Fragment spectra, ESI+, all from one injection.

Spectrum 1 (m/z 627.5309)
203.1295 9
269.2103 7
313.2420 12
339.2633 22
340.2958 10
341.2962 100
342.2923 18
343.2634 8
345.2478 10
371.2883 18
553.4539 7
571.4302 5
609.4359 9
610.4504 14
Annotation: Composition C41H71O4+; not identified further. A better scan would help confirm this. Some main peaks are unassigned, so the spectrum may be mixed. Retention time: 25.8 min.

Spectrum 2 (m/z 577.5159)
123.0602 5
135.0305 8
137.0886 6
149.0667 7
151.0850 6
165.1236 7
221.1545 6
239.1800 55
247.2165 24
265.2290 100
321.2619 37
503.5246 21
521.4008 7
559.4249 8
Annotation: Composition C37H69O4+; not identified further. A better scan would help confirm this. Retention time: 25.8 min.

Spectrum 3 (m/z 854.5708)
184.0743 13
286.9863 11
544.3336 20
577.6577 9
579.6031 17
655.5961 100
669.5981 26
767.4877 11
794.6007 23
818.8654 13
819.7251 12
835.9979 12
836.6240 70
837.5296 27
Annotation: Tentative composition C43H85NO13P+. A better scan would help confirm this. Retention time: 25.8 min.

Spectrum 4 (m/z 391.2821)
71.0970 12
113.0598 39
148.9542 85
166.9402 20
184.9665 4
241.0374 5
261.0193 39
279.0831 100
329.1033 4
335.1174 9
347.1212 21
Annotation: Tentative composition C24H39O4+. A better scan would help confirm this. Some main peaks are unassigned, so the spectrum may be mixed. Retention time: 25.8 min.

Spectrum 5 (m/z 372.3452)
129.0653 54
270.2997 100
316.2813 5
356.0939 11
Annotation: Tentative composition C22H46NO3+. Retention time: 25.9 min.

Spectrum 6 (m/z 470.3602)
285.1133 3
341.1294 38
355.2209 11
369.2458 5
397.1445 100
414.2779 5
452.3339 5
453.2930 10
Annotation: Composition C30H48NO3+; not identified further. A better scan would help confirm this. Some main peaks are unassigned, so the spectrum may be mixed. Retention time: 25.9 min.

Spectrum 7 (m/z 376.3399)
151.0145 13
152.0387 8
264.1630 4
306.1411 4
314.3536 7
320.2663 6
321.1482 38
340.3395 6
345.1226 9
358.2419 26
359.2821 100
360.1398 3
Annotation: Tentative composition C21H46NO4+. A better scan would help confirm this. Some main peaks are unassigned, so the spectrum may be mixed. Retention time: 25.9 min.

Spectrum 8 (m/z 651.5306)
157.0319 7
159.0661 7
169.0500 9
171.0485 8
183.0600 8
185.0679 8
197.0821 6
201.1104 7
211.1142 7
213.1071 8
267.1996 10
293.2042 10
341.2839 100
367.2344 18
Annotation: Composition C43H71O4+; not identified further. A better scan would help confirm this. Retention time: 25.9 min.

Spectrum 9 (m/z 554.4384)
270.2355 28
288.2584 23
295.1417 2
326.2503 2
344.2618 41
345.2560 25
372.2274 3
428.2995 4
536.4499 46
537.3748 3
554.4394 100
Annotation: Tentative composition C32H60NO6+. A better scan would help confirm this. Some main peaks are unassigned, so the spectrum may be mixed. Retention time: 26.0 min.

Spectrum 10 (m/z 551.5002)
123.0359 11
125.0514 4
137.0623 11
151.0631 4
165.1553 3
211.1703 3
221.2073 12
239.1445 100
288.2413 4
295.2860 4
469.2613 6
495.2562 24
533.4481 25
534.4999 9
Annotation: Composition C35H67O4+; not identified further. A better scan would help confirm this. Retention time: 26.0 min.

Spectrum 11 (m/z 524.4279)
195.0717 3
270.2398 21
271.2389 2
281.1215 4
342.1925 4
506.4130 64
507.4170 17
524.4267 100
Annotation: Tentative composition C31H58NO5+. A better scan would help confirm this. Retention time: 26.0 min.

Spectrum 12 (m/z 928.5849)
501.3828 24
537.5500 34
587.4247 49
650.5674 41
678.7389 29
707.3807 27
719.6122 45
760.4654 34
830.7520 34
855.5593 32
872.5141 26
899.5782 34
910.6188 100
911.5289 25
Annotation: Tentative composition C49H87NO13P+. Retention time: 26.0 min.

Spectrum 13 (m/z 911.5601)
293.1857 4
311.2054 4
341.2850 11
367.2289 14
651.5491 100 C47H71O+
669.5773 4 C44H77O4+
Annotation: A weak lead: PI 40:6, C49H83O13P, [M+H]+. A better scan would help confirm this. Confidence 0.66. Retention time: 26.0 min.

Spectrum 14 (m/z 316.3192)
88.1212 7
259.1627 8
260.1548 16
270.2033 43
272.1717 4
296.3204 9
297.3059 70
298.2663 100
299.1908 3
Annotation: Tentative composition C19H42NO2+. Retention time: 26.0 min.

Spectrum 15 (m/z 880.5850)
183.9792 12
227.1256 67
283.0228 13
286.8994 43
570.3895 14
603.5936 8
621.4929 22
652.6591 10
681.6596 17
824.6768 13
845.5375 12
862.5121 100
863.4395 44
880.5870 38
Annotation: Tentative composition C45H87NO13P+. A better scan would help confirm this. Retention time: 26.1 min.

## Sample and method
Organism: Homo sapiens
Mass spectrometer: LTQ Orbitrap Velos
Study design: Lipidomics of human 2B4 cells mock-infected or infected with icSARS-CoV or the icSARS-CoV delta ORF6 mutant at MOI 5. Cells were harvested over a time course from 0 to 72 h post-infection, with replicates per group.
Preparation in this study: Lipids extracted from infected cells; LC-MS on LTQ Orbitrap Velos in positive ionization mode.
Run details: dose: MOI 5; method: lipidomics, positive ionization, LTQ Orbitrap Velos; time: 12 h post-infection; material: cells; treatment: icSARS-CoV infection; strain: 2B4
Project: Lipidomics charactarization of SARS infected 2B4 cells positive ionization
